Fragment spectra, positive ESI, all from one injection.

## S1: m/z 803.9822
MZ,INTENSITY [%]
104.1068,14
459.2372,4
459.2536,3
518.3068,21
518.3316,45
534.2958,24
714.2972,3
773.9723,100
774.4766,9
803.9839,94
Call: Mass differences fit CH2O to 773.9723. Low-mass fragments fit 104.1068 C5H14NO+. Elutes at 95 s.

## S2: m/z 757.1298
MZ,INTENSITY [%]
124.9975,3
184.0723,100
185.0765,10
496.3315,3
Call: Ranked ion formulas (unconfirmed): C21H34N4O24P+ (score 0.12, explains 66%). Elutes at 375 s.

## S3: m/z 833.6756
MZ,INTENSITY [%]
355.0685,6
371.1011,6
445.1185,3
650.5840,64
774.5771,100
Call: Best ion formula, uncertain: C46H94N2O8P+. Elutes at 438 s.

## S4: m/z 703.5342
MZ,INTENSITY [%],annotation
124.9999,3,
184.0733,100,C5H15NO4P+
337.2682,3,
338.2765,5,
339.2766,5,C16H40N2O3P+
339.2933,3,
373.1052,4,
561.5268,8,
562.5319,85,C33H73NO3P+ loss of C5H3NO4
685.5179,3,
Call: Ion C38H76N2O7P+, likely [M+H]+ of C38H75N2O7P; structure open. Confidence 0.82. Elutes at 405 s.

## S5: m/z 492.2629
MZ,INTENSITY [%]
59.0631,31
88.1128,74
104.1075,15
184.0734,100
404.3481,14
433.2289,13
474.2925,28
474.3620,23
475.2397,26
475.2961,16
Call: Low-mass fragments fit 104.1075 C5H14NO+, 88.1128 C5H14N+. Elutes at 57 s.

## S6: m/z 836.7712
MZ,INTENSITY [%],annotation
88.1122,48,
523.4727,30,C33H63O4+
549.4891,41,C35H65O4+
551.5060,76,
575.4965,7,
577.5200,100,C37H69O4+
579.5309,12,C37H71O4+
605.5445,15,
819.6994,7,
819.7179,9,
Call: Composition C52H102NO6+; not identified further. Class: Glycerolipids. This scan alone may not settle the call. Confidence 0.91. Elutes at 589 s.

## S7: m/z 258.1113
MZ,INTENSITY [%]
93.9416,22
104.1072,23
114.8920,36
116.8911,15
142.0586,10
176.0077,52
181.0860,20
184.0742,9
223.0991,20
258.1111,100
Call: Composition C8H21NO6P+; not identified further. Elutes at 22 s.

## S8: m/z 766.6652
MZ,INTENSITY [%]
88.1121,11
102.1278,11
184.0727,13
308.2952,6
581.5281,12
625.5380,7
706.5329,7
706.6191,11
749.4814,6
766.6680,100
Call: Low-mass fragments fit 102.1278 C6H16N+, 88.1121 C5H14N+. Elutes at 528 s.

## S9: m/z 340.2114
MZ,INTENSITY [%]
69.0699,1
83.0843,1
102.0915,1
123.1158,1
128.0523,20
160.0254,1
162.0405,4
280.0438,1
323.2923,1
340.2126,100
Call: Ranked ion formulas (unconfirmed): C19H34NS2+ (score 0.18, explains 72%). Low-mass fragments fit 123.1158 C9H15+, 102.0915 C5H12NO+. Elutes at 239 s.

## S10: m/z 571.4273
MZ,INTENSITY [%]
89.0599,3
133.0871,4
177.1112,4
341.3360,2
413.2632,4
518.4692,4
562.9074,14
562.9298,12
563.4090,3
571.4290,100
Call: Low-mass fragments fit 89.0599 C4H9O2+. Elutes at 217 s.

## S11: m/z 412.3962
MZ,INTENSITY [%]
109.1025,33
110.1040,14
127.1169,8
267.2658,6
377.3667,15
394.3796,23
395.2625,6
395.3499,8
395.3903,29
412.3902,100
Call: No confident match or formula. Elutes at 275 s.

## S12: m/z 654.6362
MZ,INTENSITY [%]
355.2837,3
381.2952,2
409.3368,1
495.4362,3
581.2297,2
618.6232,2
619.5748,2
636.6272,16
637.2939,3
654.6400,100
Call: Ranked ion formulas (unconfirmed): C41H84NO4+ (score 0.74, explains 25%). If right, neutral C41H83NO4, [M+H]+. Under C41H84NO4+: fragment formulas: 636.6272 C41H82NO3+, 355.2837 C21H39O4+. Elutes at 508 s.

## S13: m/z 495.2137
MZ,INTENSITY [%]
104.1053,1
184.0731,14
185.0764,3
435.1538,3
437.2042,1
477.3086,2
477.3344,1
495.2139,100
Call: Ranked ion formulas (unconfirmed): C27H31N2O7+ (score 0.13, explains 72%). Elutes at 62 s.

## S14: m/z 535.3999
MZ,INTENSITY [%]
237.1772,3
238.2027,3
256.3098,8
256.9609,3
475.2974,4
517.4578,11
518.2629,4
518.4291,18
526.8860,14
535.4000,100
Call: Unknown. Elutes at 173 s.

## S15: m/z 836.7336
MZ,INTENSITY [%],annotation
523.4668,4,
537.4507,14,C33H61O5+
549.4863,12,C35H65O4+
551.5092,6,
563.4663,22,C35H63O5+
565.4752,4,
577.5223,5,
591.4954,10,C37H67O5+
819.7081,10,C51H95O7+ loss of NH3
836.7285,100,precursor
Call: Ion C51H98NO7+, likely [M+NH4]+ of C51H94O7; structure open. Class: Glycerolipids. Confidence 0.96. Elutes at 554 s.

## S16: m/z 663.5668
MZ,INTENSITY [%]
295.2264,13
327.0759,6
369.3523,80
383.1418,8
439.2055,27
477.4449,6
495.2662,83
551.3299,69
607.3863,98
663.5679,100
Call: Ion C45H75O3+, likely [M+H]+ of C45H74O3; structure open. Elutes at 508 s.

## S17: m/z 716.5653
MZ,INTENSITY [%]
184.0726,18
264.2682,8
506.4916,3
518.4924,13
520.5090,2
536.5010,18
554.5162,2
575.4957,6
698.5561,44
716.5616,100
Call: Mass differences fit H2O to 698.5561, C6H12O6 to 536.5010. Elutes at 357 s.

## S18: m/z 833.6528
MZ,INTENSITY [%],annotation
184.0728,100,C5H15NO4P+
628.5370,6,
649.5392,5,
650.5226,48,
760.5876,64,C45H81N2O5P+•
774.5091,56,
815.6472,6,
830.9250,7,
Call: Probably SM 44:6;O2, C49H89N2O6P, as [M+H]+. Confidence 0.75. Elutes at 399 s.

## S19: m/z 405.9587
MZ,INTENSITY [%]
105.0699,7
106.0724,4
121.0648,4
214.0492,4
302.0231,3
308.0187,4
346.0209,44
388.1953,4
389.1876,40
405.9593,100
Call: Low-mass fragments fit 121.0648 C8H9O+, 105.0699 C8H9+. Elutes at 28 s.

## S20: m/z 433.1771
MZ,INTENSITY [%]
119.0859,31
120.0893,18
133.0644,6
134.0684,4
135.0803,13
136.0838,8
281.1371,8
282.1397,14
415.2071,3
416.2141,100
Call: Low-mass fragments fit 135.0803 C9H11O+, 119.0859 C9H11+. Elutes at 56 s.

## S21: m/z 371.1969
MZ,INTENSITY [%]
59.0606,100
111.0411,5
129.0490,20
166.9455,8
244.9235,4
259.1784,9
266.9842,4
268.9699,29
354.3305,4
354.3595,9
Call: Ranked ion formulas (unconfirmed): C21H27N2O4+ (score 0.19, explains 29%). Low-mass fragments fit 59.0606 C2H7N2+. Elutes at 12 s.

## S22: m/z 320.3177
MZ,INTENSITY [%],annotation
89.0606,36,
107.0707,100,C4H11O3+
303.1537,4,
303.2897,74,C18H39O3+ loss of NH3
320.3147,40,precursor
Call: [M+NH4]+ of C18H38O3; a weak lead is 2-(2-tetradecoxyethoxy)ethanol, CCCCCCCCCCCCCCOCCOCCO or something close to it. Confidence 0.62. Elutes at 165 s.
Possible structures for C18H38O3 [M+NH4]+ (probability): 2-(2-tetradecoxyethoxy)ethanol, CCCCCCCCCCCCCCOCCOCCO, p=62%; other, p=38%

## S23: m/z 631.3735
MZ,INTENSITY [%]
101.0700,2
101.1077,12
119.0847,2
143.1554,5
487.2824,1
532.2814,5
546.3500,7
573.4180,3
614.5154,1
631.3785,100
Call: Low-mass fragments fit 119.0847 C9H11+, 101.1077 C5H13N2+, 101.0700 C4H9N2O+. Elutes at 131 s.

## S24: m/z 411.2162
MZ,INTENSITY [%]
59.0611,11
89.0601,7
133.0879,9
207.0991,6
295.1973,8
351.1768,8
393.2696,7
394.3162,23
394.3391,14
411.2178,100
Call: Low-mass fragments fit 89.0601 C4H9O2+, 59.0611 C2H7N2+. Elutes at 89 s.

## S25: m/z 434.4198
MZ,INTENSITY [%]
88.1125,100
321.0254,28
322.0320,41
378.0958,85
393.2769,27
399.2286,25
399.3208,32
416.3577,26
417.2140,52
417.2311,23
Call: Low-mass fragments fit 88.1125 C5H14N+. Elutes at 166 s.

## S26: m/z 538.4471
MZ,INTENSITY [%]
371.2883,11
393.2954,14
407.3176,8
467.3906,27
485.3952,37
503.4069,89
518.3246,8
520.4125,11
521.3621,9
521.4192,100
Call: Mass differences fit NH3 to 521.4192, H2O + NH3 to 503.4069. Elutes at 87 s.

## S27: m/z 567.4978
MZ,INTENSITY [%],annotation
236.2375,10,
285.2498,12,
313.2756,29,
339.2870,3,
547.7509,7,
549.4897,100,C35H65O4+ loss of H2O
549.5427,4,
549.5517,13,
550.4563,2,
Call: Ion C35H67O5+, likely [M+H]+ of C35H66O5; structure open. Class: Glycerolipids. This scan alone may not settle the call. Confidence 0.88. Elutes at 451 s.

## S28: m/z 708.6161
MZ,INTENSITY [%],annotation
59.0625,100,
409.3300,35,C25H45O4+
411.3424,68,
435.3454,63,C27H47O4+
463.3758,15,C29H51O4+
547.4727,14,C35H63O4+ loss of C8H19NO2
575.5021,65,C37H67O4+ loss of C6H15NO2
603.5307,17,C39H71O4+ loss of C4H11NO2
632.6328,39,
650.6447,11,
Call: Composition C43H82NO6+; not identified further. Class: Glycerolipids. Confidence 0.97. Elutes at 533 s.

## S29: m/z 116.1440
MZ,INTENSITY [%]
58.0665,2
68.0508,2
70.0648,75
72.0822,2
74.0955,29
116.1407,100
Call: Low-mass fragments fit 74.0955 C4H12N+. Elutes at 22 s.

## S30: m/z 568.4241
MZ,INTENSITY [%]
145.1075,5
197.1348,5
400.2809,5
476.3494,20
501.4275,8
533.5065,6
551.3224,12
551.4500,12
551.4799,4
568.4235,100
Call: Low-mass fragments fit 145.1075 C5H13N4O+. Elutes at 302 s.

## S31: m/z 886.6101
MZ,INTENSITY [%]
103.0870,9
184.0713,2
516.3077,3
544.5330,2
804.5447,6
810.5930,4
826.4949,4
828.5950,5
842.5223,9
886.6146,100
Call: Low-mass fragments fit 103.0870 C4H11N2O+. Elutes at 340 s.

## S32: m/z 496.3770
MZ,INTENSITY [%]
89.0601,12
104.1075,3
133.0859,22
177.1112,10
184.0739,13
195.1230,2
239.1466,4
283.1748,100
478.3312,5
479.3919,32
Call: Best ion formula, uncertain: C25H55NO6P+. Elutes at 142 s.

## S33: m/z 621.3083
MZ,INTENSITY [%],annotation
223.0518,2,C11H12O3P+
271.2065,2,C19H27O+
279.1156,2,C22H15+
335.1780,3,
433.1519,1,C19H31O7P2+ loss of C14H20
453.1261,4,
509.1855,15,C25H35O7P2+ loss of C8H16
535.2465,1,
565.2518,15,
621.3125,100,precursor
Call: Ion C33H51O7P2+, likely [M+H]+ of C33H50O7P2; structure open. Class: Benzene and substituted derivatives. Confidence 0.91. Elutes at 296 s.
Possible structures for C33H50O7P2 [M+H]+ (probability): CC(C)(C)c1ccc(OP2OCC3(CO2)COP(=O)(Oc2ccc(C(C)(C)C)cc2C(C)(C)C)OC3)c(C(C)(C)C)c1, p=30%; CC(C)(C)c1ccc(OP2(=O)OCC3(CO2)COP(=O)(c2ccc(C(C)(C)C)cc2C(C)(C)C)OC3)c(C(C)(C)C)c1 (in silico), p=4%; other, p=66%

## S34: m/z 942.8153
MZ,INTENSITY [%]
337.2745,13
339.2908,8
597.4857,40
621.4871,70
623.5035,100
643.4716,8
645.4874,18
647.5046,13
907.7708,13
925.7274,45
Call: Best ion formula, uncertain: C57H109NNaO7+. Another ion of the same compound would help confirm this. Elutes at 585 s.

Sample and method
Run details: method: reversed-phase LC-MS QTOF positive mode; run type: pooled QC
Title: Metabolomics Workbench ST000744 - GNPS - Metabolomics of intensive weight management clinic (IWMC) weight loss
